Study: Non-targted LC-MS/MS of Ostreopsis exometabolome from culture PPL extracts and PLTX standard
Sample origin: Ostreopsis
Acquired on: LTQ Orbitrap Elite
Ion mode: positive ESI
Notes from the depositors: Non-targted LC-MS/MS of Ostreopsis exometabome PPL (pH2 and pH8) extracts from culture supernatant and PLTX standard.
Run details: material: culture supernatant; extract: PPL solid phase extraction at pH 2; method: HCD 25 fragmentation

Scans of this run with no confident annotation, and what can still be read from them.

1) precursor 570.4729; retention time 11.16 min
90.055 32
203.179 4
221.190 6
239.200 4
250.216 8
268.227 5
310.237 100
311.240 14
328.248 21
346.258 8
Main product ions: 346.258 C18H36NO5+, 328.248 C18H34NO4+, 310.237 C18H32NO3+, 268.227 C16H30NO2+, 250.216 C16H28NO+, 221.190 C15H25O+. Best ion formula, uncertain: C33H64NO6+. (p = 0.81)

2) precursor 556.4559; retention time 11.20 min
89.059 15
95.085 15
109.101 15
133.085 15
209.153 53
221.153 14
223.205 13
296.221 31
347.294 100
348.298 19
Low-mass fragments fit 109.101 C8H13+, 95.085 C7H11+, 89.059 C4H9O2+. Commonly read as 89.059 (polyethylene glycol unit), though other structures fit.

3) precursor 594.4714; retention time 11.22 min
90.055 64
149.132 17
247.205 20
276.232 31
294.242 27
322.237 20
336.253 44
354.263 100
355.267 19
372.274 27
Tentative formulas, best first: C35H64NO6+ 0.79. Under C35H64NO6+: fragments: 354.263 C20H36NO4+, 336.253 C20H34NO3+, 276.232 C18H30NO+.

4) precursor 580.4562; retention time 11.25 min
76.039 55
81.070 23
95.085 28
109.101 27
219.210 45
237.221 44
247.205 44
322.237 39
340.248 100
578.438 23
Fragments: 340.248 C19H34NO4+, 237.221 C16H29O+, 219.210 C16H27+, 76.039 C2H6NO2+. Best ion formula, uncertain: C34H62NO6+. (p = 0.84)

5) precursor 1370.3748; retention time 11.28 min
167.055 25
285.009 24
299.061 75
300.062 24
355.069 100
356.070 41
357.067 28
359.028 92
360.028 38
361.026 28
Reads as siloxane background ion. (p = 0.95)

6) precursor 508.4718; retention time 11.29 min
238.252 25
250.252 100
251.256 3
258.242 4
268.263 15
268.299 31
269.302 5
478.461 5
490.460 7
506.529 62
Fragment formulas: 490.460 C32H60NO2+, 478.461 C31H60NO2+, 268.299 C18H38N+, 268.263 C17H34NO+, 250.252 C17H32N+, 238.252 C16H32N+. Probably Cer 32:2;O2, C32H61NO3, as [M+H]+. (p = 0.86)

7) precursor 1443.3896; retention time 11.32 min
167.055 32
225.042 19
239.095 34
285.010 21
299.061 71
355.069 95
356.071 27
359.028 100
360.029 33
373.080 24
Reads as siloxane background ion. (p = 0.95)

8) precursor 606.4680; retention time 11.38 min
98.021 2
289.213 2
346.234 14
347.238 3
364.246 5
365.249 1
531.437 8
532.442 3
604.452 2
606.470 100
Mass differences fit C2H5NO2 to 531.437. Likely formula C34H65NO6 ([M+Na]+, ion C34H65NNaO6+). Another ion of the same compound would help confirm this. (p = 0.90)

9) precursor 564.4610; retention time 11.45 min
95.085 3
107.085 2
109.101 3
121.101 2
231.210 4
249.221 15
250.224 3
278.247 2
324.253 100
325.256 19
Tentative formulas, best first: C34H62NO5+ 0.62. If right, neutral C34H58O5, [M+NH4]+. Under C34H62NO5+: fragments: 324.253 C19H34NO3+, 249.221 C17H29O+.

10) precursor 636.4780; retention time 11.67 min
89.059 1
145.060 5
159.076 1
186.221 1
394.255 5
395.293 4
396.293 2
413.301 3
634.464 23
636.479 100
Best ion formula, uncertain: C35H67NNaO7+. Another ion of the same compound would help confirm this.

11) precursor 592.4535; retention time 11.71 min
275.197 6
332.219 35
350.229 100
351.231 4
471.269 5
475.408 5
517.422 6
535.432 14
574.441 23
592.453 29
Mass differences fit H2O to 574.441. Tentative formulas, best first: C30H62N3O8+ 0.10.
